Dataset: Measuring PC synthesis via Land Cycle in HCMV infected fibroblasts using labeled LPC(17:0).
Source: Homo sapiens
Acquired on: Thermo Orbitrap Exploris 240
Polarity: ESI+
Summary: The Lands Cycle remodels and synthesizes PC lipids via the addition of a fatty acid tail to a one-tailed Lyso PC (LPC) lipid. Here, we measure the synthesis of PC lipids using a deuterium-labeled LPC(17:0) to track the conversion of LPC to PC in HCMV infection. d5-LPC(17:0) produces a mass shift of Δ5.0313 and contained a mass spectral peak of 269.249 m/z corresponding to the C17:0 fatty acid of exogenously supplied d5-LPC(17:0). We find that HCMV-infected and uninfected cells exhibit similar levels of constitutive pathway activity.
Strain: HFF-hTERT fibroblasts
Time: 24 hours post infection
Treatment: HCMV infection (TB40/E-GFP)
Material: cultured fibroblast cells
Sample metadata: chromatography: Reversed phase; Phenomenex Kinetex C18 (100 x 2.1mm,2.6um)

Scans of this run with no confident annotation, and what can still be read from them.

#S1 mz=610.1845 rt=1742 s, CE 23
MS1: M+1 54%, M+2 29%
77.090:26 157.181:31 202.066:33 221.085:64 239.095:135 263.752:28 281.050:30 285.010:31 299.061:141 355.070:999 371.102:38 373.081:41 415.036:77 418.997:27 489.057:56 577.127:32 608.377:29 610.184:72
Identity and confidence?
Reads as siloxane background ion.

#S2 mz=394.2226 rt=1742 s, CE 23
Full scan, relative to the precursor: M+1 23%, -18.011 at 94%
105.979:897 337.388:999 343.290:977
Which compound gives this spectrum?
Tentative composition C21H32NO6+. This ion alone may not settle the call. Much of the strong signal is not assigned to this ion.

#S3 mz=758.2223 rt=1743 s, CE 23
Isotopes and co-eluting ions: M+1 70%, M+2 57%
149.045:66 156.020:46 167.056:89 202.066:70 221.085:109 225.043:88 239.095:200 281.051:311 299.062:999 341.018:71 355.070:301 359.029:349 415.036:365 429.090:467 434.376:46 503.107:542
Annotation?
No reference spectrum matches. Formula: undetermined.

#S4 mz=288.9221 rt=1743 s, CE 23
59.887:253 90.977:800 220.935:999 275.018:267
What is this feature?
Reads as inorganic or metal-containing ion.

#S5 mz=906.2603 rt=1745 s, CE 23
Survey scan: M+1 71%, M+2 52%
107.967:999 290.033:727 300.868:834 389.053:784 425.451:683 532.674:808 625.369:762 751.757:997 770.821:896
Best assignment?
Reads as siloxane background ion. A better scan would help confirm this.

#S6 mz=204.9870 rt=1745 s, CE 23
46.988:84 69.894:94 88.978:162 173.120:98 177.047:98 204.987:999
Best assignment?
Reads as inorganic or metal-containing ion.

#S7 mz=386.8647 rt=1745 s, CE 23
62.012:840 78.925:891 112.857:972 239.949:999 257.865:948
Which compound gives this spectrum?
Reads as inorganic or metal-containing ion.

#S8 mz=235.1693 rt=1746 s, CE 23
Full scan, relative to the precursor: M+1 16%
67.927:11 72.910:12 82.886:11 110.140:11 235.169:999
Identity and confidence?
Tentative composition C15H23O2+. A better scan would help confirm this.

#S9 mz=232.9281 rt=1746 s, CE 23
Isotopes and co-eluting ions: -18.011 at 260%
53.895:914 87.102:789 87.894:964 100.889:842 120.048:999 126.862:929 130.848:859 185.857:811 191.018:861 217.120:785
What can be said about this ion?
Reads as inorganic or metal-containing ion.

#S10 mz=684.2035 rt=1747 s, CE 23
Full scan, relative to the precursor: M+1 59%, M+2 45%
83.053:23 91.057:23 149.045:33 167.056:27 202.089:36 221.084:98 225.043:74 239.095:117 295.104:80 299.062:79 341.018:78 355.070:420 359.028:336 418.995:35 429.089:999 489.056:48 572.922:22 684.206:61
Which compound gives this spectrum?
Reads as siloxane background ion.

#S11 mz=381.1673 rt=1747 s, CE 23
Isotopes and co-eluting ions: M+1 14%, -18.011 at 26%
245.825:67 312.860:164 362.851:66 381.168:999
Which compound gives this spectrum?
Tentative composition C21H26NaO5+. This ion alone may not settle the call.

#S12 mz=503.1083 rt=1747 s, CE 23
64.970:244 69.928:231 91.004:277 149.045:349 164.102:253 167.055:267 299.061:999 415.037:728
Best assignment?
Reads as siloxane background ion.

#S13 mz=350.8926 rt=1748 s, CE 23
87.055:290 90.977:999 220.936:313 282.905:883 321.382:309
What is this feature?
Reads as inorganic or metal-containing ion.

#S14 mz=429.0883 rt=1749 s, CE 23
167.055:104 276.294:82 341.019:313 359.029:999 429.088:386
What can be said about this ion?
Reads as siloxane background ion. A better scan would help confirm this.

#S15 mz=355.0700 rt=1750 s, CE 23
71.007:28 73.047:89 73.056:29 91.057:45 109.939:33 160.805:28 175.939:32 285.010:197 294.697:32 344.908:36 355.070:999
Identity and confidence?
Reads as siloxane background ion.

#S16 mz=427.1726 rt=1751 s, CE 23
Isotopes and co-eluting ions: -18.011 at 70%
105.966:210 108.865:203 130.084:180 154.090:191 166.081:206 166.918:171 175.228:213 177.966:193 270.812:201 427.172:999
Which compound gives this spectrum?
Tentative composition C22H28NaO7+. This ion alone may not settle the call. Much of the strong signal is not assigned to this ion.

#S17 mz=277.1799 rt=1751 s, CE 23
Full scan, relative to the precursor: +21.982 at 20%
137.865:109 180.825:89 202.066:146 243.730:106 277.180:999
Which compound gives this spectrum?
Composition C17H25O3+; not identified further. A better scan would help confirm this.

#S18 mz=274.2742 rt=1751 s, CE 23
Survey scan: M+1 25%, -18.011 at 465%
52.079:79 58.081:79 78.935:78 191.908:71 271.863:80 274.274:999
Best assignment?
Tentative composition C16H36NO2+.

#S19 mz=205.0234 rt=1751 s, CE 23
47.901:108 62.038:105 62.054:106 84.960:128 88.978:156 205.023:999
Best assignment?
Reads as inorganic or metal-containing ion. The spectrum may be mixed.

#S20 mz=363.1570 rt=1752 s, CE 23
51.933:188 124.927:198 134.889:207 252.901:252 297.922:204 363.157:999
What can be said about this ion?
Tentative composition C21H24NaO4+. This ion alone may not settle the call. Much of the strong signal is not assigned to this ion.

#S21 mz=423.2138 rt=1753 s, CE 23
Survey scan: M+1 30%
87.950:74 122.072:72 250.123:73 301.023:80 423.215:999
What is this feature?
Tentative composition C24H32NaO5+. This ion alone may not settle the call.

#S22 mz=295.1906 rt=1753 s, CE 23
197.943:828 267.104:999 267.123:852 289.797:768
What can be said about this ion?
Tentative composition C17H27O4+. This ion alone may not settle the call. Much of the strong signal is not assigned to this ion. The spectrum may be mixed.

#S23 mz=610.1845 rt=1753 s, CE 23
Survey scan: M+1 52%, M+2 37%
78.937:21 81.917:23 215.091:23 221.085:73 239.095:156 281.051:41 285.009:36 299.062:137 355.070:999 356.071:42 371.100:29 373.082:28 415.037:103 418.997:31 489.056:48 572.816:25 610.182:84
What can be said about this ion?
Reads as siloxane background ion.

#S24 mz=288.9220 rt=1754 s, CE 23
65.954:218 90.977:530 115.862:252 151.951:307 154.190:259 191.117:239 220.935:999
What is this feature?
Reads as inorganic or metal-containing ion.

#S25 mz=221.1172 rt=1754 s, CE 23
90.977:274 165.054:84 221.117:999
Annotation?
Tentative composition C13H17O3+. May be an in-source fragment. The spectrum may be mixed.
